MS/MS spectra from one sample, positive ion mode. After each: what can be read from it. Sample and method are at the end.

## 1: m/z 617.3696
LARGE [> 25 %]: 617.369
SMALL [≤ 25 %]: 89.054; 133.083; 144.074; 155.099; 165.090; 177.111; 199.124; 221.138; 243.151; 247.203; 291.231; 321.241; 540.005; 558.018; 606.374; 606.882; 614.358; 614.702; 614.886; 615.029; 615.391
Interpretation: Best ion formula, uncertain: C28H57O14+. A better scan would help confirm this. Retention 4.7 min.

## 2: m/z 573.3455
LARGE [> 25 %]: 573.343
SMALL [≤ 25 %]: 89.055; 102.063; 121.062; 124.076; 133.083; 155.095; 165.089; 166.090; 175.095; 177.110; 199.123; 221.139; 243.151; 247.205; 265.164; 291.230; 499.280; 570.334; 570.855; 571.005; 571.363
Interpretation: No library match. No confident formula. Low-mass fragments fit 124.076 C7H10NO+. Retention 4.7 min.

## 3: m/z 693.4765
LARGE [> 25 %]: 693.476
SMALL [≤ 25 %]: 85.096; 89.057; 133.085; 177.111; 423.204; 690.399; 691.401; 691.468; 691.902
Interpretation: Best ion formula, uncertain: C34H70NaO12+. A better scan would help confirm this. Retention 4.7 min.

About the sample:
Species: Homo sapiens
MS platform: maXis
Study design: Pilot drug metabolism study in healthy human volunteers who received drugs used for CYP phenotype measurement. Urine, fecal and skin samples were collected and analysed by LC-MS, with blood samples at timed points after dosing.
Material: skin
Clinical group: healthy
Project: DrugMetabolism
Tags: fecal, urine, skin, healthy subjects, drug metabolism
